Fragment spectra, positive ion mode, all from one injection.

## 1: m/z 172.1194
strong (>30%): 70.0654 [C4H8N+ (C2H6N4O lost)] 112.0869 [C5H10N3+ (CH4N2O lost)]
medium (5-30%): 172.1194 [C6H14N5O+ (precursor)]
weak (<5%): 71.0687 113.0903 128.9507 130.0499
ID: Ion C6H14N5O+, likely [M+H]+ of C6H13N5O; structure open. Estimated probability 0.87. Observed at 22 s.

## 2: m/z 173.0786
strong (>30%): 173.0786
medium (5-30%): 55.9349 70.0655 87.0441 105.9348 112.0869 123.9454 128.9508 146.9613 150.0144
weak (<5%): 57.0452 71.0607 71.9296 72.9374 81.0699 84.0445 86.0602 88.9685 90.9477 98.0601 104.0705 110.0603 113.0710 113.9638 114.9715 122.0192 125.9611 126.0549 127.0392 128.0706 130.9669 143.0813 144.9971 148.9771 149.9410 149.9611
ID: Small ions: 113.0710 C5H9N2O+, 104.0705 C4H10NO2+, 71.0607 C3H7N2+, 70.0655 C4H8N+, 57.0452 C2H5N2+. Observed at 25 s.

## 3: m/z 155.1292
strong (>30%): 70.0654 [C4H8N+ (C3H7N3 lost)] 112.0869 [C5H10N3+ (C2H5N lost)]
medium (5-30%): 155.1291 [C7H15N4+ (precursor)]
weak (<5%): 58.0656 71.0687 113.0903 113.9637
ID: Ion C7H15N4+, likely [M+H]+ of C7H14N4; structure open. Estimated probability 0.89. Observed at 23 s.

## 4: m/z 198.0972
strong (>30%): 70.0655 [C4H8N+ (C2H8O6 lost)] 85.0286 [C4H5O2+ (C2H11NO4 lost)] 112.0869
medium (5-30%): 74.0967 [C4H12N+ (C2H4O6 lost)] 87.0441 [C4H7O2+ (C2H9NO4 lost)] 97.0286 [C5H5O2+ (CH11NO4 lost)] 112.0394 [C5H6NO2+ (CH10O4 lost)] 127.0390 [C6H7O3+ (H9NO3 lost)] 139.0371 144.9976 145.0496 [C6H9O4+ (2 H2O + NH3 lost)] 152.0379 152.0705 166.0496 174.9915 180.0652 181.0488 181.0976 193.0019
weak (<5%): 56.9653 69.0339 69.0703 [C5H9+ (CH7NO6 lost)] 73.0287 [C3H5O2+ (C3H11NO4 lost)] 95.0492 99.0441 100.0757 111.0554 114.0665 126.0551 130.9820 138.0547 140.0469 151.0393 154.0500 162.0551 171.0129
ID: Composition C6H16NO6+; not identified further. A better scan would help confirm this. Estimated probability 0.95. Observed at 22 s.

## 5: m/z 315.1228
strong (>30%): 149.0598 [C9H9O2+ (C9H10O3 lost)]
medium (5-30%): 105.0336 [C7H5O+ benzoyl] 150.0632
weak (<5%): 70.0655 112.0869 118.0863
ID: [M+H]+ of C18H18O5, probably Diethylene glycol dibenzoate, O=C(OCCOCCOC(=O)c1ccccc1)c1ccccc1. Estimated probability 0.84. Observed at 24 s.
Chance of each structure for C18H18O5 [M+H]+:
- Diethylene glycol dibenzoate, O=C(OCCOCCOC(=O)c1ccccc1)c1ccccc1, p=84%
- not listed, p=16%

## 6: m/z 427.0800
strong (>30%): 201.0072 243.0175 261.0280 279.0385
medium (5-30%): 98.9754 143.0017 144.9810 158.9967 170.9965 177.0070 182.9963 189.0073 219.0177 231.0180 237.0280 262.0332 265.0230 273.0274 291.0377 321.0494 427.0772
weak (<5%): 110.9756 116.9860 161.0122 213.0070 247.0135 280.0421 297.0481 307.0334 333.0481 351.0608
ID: Tentative formulas, best first: C17H19N2O9S+ 0.51. If right, neutral C17H18N2O9S, [M+H]+. Assuming C17H19N2O9S+: assigned ions: 321.0494 C17H9N2O5+, 213.0070 C5H9O7S+, 201.0072 C4H9O7S+, 189.0073 C3H9O7S+, 182.9963 C4H7O6S+, 170.9965 C3H7O6S+, 158.9967 C2H7O6S+, 144.9810 CH5O6S+, 143.0017 C2H7O5S+, 110.9756 CH3O4S+, 98.9754 H3O4S+. Observed at 21 s.

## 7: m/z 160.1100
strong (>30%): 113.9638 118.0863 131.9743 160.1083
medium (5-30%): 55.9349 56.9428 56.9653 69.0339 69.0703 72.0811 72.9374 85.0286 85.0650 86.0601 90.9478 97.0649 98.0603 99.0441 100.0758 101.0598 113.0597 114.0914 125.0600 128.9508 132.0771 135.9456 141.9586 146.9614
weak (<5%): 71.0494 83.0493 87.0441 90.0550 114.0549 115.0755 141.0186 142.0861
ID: Ion C6H14N3O2+, likely [M+H]+ of C6H13N3O2; structure open. Much of the strong signal is not assigned to this ion. Observed at 25 s.

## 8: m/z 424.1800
strong (>30%): 167.0703 [C9H11O3+] 177.0549 [C10H9O3+] 209.0810 [C11H13O4+] 227.0913 [C11H15O5+ (C6H15NO6 lost)]
medium (5-30%): 149.0594 [C9H9O2+] 159.0447 [C10H7O2+]
weak (<5%): 70.0653 108.8458 127.1567
ID: [M+NH4]+ of C17H26O11; a weak lead is COc1cc(C(O)C(CO)OC2OC(CO)C(O)C(O)C2O)cc(OC)c1O or something close to it. Estimated probability 0.51. Observed at 25 s.
Chance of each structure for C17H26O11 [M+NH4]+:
- COc1cc(C(O)C(O)CO)cc(OC)c1OC1OC(CO)C(O)C(O)C1O, p=15%
- COc1cc(C(O)C(CO)OC2OC(CO)C(O)C(O)C2O)cc(OC)c1O, p=13%
- COc1cc(C(OC2OC(CO)C(O)C(O)C2O)C(O)CO)cc(OC)c1O, p=12%
- COc1cc(C(O)C(O)COC2OC(CO)C(O)C(O)C2O)cc(OC)c1O, p=3%
- not listed, p=57%

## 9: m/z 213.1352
strong (>30%): 70.0655 [C4H8N+ (C5H9N3O2 lost)] 112.0870 [C5H10N3+ (C4H7NO2 lost)]
medium (5-30%): 87.0442 [C4H7O2+ (C5H10N4 lost)] 126.0550 [C6H8NO2+ (C3H9N3 lost)] 213.1365 [C9H17N4O2+ (precursor)]
weak (<5%): 71.0688 110.0602 113.0904 113.9638 128.9509 150.0640
ID: Tentative composition C9H17N4O2+. Estimated probability 0.84. Observed at 26 s.

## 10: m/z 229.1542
strong (>30%): 229.1548 [C11H21N2O3+ (precursor)]
medium (5-30%): 70.0655 [C4H8N+ (C7H13NO3 lost)] 112.0870 114.0663 142.0863 [C7H12NO2+ (C4H9NO lost)] 182.0930 [C10H14O3+•]
weak (<5%): 58.0656 [C3H8N+ (C8H13NO3 lost)] 60.0813 [C3H10N+ (C8H11NO3 lost)] 83.0218 86.0604 [C4H8NO+ (C7H13NO2 lost)] 87.0442 [C4H7O2+ (C7H14N2O lost)] 97.0649 [C6H9O+ (C5H12N2O2 lost)] 98.0602 [C5H8NO+ (C6H13NO2 lost)] 100.0758 [C5H10NO+ (C6H11NO2 lost)] 118.0863 [C5H12NO2+ (C6H9NO lost)] 124.0392 [C6H6NO2+ (C5H15NO lost)] 124.0754 [C7H10NO+ (C4H11NO2 lost)] 126.0549 [C6H8NO2+ (C5H13NO lost)] 141.0659 [C6H9N2O2+ (C5H12O lost)] 149.0597 161.0125 166.0502 167.0700 168.0735 169.0107 169.0487 170.0816 [C8H12NO3+ (C3H9N lost)] 179.0227 183.0966 184.0599 194.0815 205.0018 210.1243 211.0598 212.0921 212.1280 [C11H18NO3+ (NH3 lost)]
ID: Tentative composition C11H21N2O3+. Estimated probability 0.61. Observed at 25 s.

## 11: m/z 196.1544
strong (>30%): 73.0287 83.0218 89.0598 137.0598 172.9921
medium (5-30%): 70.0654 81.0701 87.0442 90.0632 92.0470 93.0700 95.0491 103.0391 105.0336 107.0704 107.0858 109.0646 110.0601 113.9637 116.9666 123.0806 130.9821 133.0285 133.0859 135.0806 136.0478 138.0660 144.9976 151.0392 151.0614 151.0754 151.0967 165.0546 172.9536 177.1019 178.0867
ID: Tentative composition C8H22NO4+. Observed at 26 s.

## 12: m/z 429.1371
strong (>30%): 429.1367 [C17H26NaO11+ (precursor)]
medium (5-30%): 136.0617 140.0683 205.0478 [C9H10NaO4+] 267.0845 [C11H16NaO6+ (C6H10O5 lost)]
weak (<5%): 85.0289 [C4H5O2+] 110.1065 154.1398 159.0280 [C6H7O5+] 185.0409 [C6H10NaO5+] 278.2493 294.3583
ID: [M+Na]+ of C17H26O11; a weak lead is COc1cc(C(O)C(O)CO)cc(OC)c1OC1OC(CO)C(O)C(O)C1O or something close to it. Likely class: Organooxygen compounds. Estimated probability 0.66. Observed at 23 s.
Chance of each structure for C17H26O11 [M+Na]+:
- COc1cc(C(O)C(O)CO)cc(OC)c1OC1OC(CO)C(O)C(O)C1O, p=66%
- COc1cc(C(O)C(O)COC2OC(CO)C(O)C(O)C2O)cc(OC)c1O, p=3%
- not listed, p=31%

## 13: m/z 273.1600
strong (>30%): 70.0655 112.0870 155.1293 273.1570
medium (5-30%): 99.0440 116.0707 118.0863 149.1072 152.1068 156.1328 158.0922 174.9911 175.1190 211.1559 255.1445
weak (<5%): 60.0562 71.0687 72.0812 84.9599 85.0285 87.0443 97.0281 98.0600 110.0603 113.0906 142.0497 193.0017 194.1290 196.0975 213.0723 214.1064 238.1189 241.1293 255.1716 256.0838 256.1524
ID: Tentative formulas, best first: C16H21N2O2+ 0.78. If right, neutral C16H20N2O2, [M+H]+. Assuming C16H21N2O2+: fragment formulas: 152.1068 C9H14NO+, 149.1072 C9H13N2+, 118.0863 C5H12NO2+, 116.0707 C5H10NO2+, 99.0440 C5H7O2+, 70.0655 C4H8N+. Observed at 24 s.

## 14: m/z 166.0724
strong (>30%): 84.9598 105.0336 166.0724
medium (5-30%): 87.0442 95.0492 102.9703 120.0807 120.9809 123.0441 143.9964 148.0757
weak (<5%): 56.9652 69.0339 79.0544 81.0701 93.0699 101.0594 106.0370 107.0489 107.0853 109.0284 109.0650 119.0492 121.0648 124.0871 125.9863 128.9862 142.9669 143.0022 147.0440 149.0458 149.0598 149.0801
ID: Tentative composition C6H8N5O+. The call may need more than this one scan. Observed at 22 s.

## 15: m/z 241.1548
strong (>30%): 241.1547 [C12H21N2O3+ (precursor)]
medium (5-30%): 70.0655 [C4H8N+ (C8H13NO3 lost)] 73.0287 [C3H5O2+ (C9H16N2O lost)] 89.0598 112.0869 133.0859 195.1233
weak (<5%): 58.0656 [C3H8N+ (C9H13NO3 lost)] 84.0809 [C5H10N+ (C7H11NO3 lost)] 85.0286 [C4H5O2+ (C8H16N2O lost)] 86.0602 [C4H8NO+ (C8H13NO2 lost)] 87.0441 [C4H7O2+ (C8H14N2O lost)] 90.0630 95.0491 [C6H7O+ (C6H14N2O2 lost)] 95.0855 [C7H11+ (C5H10N2O3 lost)] 97.0286 [C5H5O2+ (C7H16N2O lost)] 99.0441 [C5H7O2+ (C7H14N2O lost)] 105.0336 [C7H5O+ (C5H16N2O2 lost)] 106.0366 107.0494 [C7H7O+ (C5H14N2O2 lost)] 111.0437 [C6H7O2+ (C6H14N2O lost)] 113.9638 126.0549 [C6H8NO2+ (C6H13NO lost)] 128.1068 [C7H14NO+ (C5H7NO2 lost)] 129.1134 163.0752 [C10H11O2+ (C2H10N2O lost)] 164.0792 172.9897 180.0652 181.0488 181.0842 196.0967 [C10H14NO3+ (C2H7N lost)] 201.0064 219.0172 222.0759 224.0905
ID: Tentative composition C12H21N2O3+. Estimated probability 0.52. Observed at 25 s.

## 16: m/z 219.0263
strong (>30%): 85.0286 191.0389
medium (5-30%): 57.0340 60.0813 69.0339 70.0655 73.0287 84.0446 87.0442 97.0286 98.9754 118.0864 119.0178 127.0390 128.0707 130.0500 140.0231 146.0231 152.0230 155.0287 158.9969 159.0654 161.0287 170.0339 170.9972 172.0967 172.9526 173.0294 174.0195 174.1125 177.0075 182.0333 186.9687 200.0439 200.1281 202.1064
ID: Small ions: 130.0500 C5H8NO3+, 85.0286 C4H5O2+, 84.0446 C4H6NO+, 73.0287 C3H5O2+, 70.0655 C4H8N+, 57.0340 C3H5O+. Observed at 19 s.

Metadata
Source: Homo sapiens
Instrument: Q Exactive
Sample metadata: material: oral cavity swab; time: day 6; method: C18 reverse phase, positive ESI, Q Exactive; extract: ethanol-water (9:1)
Tags: SEED, untargeted metabolomics, fecal
